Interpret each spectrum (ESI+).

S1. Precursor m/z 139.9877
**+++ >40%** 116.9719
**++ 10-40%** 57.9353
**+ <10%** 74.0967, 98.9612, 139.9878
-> Likely inorganic or metal-containing ion. Confidence 0.80. It comes off at 148 s.

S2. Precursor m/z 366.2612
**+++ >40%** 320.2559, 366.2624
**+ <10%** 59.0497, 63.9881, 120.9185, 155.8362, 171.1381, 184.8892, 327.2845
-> Tentative composition C19H37NNaO4+. Confidence 0.84. It comes off at 148 s.
Annotated peaks: 366.2624 = precursor; 320.2559 = C18H35NNaO2+; 171.1381 = C10H19O2+; 59.0497 = C3H7O+

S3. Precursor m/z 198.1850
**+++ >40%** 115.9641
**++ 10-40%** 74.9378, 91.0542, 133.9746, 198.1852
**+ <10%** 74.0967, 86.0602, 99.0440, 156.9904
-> Tentative composition C12H24NO+. A better scan would help confirm this. Some main peaks are unassigned, so the spectrum may be mixed. It comes off at 148 s.

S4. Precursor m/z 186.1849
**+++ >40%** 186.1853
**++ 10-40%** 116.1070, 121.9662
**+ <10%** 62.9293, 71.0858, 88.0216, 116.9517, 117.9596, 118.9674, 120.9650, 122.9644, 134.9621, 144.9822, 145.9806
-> Likely formula C11H23NO ([M+H]+, ion C11H24NO+). It comes off at 149 s.

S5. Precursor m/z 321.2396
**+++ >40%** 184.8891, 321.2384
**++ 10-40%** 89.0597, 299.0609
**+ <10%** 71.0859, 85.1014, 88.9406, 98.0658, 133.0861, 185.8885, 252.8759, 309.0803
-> The ion is C18H34NaO3+. Another ion of the same compound would help confirm this. It comes off at 149 s.

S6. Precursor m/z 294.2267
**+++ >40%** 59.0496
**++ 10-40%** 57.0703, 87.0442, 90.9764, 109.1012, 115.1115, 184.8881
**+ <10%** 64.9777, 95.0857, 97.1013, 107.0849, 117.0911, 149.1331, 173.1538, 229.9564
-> Tentative composition C14H32NO5+. Confidence 0.82. It comes off at 150 s.
Annotated peaks: 173.1538 = C10H21O2+; 149.1331 = C11H17+; 115.1115 = C7H15O+; 109.1012 = C8H13+; 87.0442 = C4H7O2+; 59.0496 = C3H7O+; 57.0703 = C4H9+

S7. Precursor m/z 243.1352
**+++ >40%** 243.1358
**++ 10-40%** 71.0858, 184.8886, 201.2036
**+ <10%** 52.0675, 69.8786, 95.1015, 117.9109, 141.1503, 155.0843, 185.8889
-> The ion is C14H20NaO2+. Another ion of the same compound would help confirm this. It comes off at 150 s.

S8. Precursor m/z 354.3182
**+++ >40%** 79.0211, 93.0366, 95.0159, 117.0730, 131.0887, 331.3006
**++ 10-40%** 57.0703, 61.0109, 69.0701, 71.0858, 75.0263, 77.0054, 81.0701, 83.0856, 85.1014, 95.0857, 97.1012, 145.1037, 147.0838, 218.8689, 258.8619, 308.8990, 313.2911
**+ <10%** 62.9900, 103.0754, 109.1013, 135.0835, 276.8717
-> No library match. No formula scored well. It comes off at 152 s.

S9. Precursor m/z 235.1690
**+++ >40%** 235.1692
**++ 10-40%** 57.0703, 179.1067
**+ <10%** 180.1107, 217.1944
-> Tentatively 3,5-Ditert-butyl-4-hydroxybenzaldehyde, CC(C)(C)c1cc(C=O)cc(C(C)(C)C)c1O (C15H22O2, [M+H]+). Confidence 0.54. It comes off at 153 s.
Structure candidates for C15H22O2 [M+H]+, most likely first: 3,5-Ditert-butyl-4-hydroxybenzaldehyde, CC(C)(C)c1cc(C=O)cc(C(C)(C)C)c1O: 0.54; 3,5-Di-tert-butylsalicylaldehyde, CC(C)(C)c1cc(C=O)c(O)c(C(C)(C)C)c1: 0.06; none of these: 0.40
Annotated peaks: 235.1692 = precursor; 179.1067 = C11H15O2+; 57.0703 = C4H9+

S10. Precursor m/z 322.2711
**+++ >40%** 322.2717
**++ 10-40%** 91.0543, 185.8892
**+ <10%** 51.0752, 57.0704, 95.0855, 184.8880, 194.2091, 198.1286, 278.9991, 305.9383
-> Tentative composition C18H37NNaO2+. Another ion of the same compound would help confirm this. It comes off at 153 s.

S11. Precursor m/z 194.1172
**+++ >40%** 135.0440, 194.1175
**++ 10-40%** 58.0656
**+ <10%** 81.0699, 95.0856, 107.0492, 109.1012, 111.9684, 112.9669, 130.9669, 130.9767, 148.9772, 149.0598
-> Likely formula C11H16NO2 ([M]+, ion C11H16NO2+). Confidence 0.72. It comes off at 154 s.
Structure candidates for C11H16NO2 [M]+, most likely first: (4-carboxyphenyl)methyl-trimethylazanium, C[N+](C)(C)Cc1ccc(C(=O)O)cc1: 0.32; none of these: 0.68
Annotated peaks: 194.1175 = precursor; 135.0440 = C8H7O2+; 107.0492 = C7H7O+; 95.0856 = C7H11+; 81.0699 = C6H9+; 58.0656 = C3H8N+

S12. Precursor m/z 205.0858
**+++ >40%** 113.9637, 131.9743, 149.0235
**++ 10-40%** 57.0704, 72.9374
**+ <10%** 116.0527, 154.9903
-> The ion is C12H13O3+. Some main peaks are unassigned, so the spectrum may be mixed. It comes off at 157 s.

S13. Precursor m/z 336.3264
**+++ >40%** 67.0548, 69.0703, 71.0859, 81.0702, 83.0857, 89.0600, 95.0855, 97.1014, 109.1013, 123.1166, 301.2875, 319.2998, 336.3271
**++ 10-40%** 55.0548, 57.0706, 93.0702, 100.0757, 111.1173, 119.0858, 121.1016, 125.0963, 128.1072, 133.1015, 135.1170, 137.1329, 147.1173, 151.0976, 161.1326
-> A weak lead: FA 22:2 amide, C22H41NO, [M+H]+. Confidence 0.91. It comes off at 161 s.
Annotated peaks: 336.3271 = precursor; 319.2998 = C22H39O+; 161.1326 = C12H17+; 147.1173 = C11H15+; 137.1329 = C10H17+; 135.1170 = C10H15+; 133.1015 = C10H13+; 128.1072 = C7H14NO+; 125.0963 = C8H13O+; 123.1166 = C9H15+; 121.1016 = C9H13+; 119.0858 = C9H11+; 111.1173 = C8H15+; 109.1013 = C8H13+; 100.0757 = C5H10NO+; 97.1014 = C7H13+; 95.0855 = C7H11+; 93.0702 = C7H9+; 83.0857 = C6H11+; 81.0702 = C6H9+; 71.0859 = C5H11+; 69.0703 = C5H9+; 67.0548 = C5H7+; 57.0706 = C4H9+; 55.0548 = C4H7+

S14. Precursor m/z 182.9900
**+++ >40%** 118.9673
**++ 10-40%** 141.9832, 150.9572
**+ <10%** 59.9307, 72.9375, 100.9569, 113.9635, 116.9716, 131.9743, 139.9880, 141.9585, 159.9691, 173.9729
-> Likely inorganic or metal-containing ion. Confidence 0.80. It comes off at 162 s.

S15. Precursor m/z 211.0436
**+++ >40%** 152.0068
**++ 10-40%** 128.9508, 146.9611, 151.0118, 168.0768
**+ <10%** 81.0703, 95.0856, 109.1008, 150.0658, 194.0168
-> Likely inorganic or metal-containing ion. A better scan would help confirm this. Confidence 0.78. It comes off at 163 s.

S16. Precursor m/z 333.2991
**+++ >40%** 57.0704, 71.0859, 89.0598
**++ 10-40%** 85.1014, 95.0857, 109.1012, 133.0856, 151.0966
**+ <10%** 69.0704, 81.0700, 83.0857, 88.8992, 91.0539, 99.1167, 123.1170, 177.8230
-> Tentatively 2-[2-(2-tridecoxyethoxy)ethoxy]ethanol, CCCCCCCCCCCCCOCCOCCOCCO or a related isomer (C19H40O4, [M+H]+). Class: Organooxygen compounds. Confidence 0.52. It comes off at 163 s.
Structure candidates for C19H40O4 [M+H]+, most likely first: 2-[2-(2-tridecoxyethoxy)ethoxy]ethanol, CCCCCCCCCCCCCOCCOCCOCCO: 0.46; 2-[2-[2-(11-methyldodecoxy)ethoxy]ethoxy]ethanol, CC(C)CCCCCCCCCCOCCOCCOCCO: 0.04; none of these: 0.50
Annotated peaks: 151.0966 = C6H15O4+; 109.1012 = C8H13+; 95.0857 = C7H11+; 85.1014 = C6H13+; 71.0859 = C5H11+; 57.0704 = C4H9+

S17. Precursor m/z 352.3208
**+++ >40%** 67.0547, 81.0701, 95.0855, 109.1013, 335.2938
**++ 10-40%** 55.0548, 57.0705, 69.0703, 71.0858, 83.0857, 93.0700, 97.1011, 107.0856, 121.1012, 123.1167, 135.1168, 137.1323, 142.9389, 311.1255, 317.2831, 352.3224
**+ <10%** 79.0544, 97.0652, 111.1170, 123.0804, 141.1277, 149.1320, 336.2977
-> A weak lead: FA 22:3, C22H38O2, [M+NH4]+. Confidence 0.50. It comes off at 163 s.
Annotated peaks: 352.3224 = precursor; 335.2938 = C22H39O2+; 317.2831 = C22H37O+; 149.1320 = C11H17+; 141.1277 = C9H17O+; 137.1323 = C10H17+; 135.1168 = C10H15+; 123.1167 = C9H15+; 123.0804 = C8H11O+; 121.1012 = C9H13+; 111.1170 = C8H15+; 109.1013 = C8H13+; 107.0856 = C8H11+; 97.1011 = C7H13+; 97.0652 = C6H9O+; 95.0855 = C7H11+; 93.0700 = C7H9+; 83.0857 = C6H11+; 81.0701 = C6H9+; 79.0544 = C6H7+; 71.0858 = C5H11+; 69.0703 = C5H9+; 67.0547 = C5H7+; 57.0705 = C4H9+; 55.0548 = C4H7+

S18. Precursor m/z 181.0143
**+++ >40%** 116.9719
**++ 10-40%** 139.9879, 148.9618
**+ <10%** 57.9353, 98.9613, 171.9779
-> Likely inorganic or metal-containing ion. Confidence 0.80. It comes off at 164 s.

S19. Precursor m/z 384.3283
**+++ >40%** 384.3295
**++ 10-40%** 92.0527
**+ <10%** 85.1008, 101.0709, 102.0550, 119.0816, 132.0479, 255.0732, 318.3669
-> Tentative composition C23H46NOS+. A better scan would help confirm this. Confidence 0.68. It comes off at 165 s.
Annotated peaks: 384.3295 = precursor; 132.0479 = C5H10NOS+; 92.0527 = C3H10NS+; 85.1008 = C6H13+

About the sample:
MS platform: Q Exactive
Run type: blank
Dataset: ONR Primary - Rat - fecal
MassIVE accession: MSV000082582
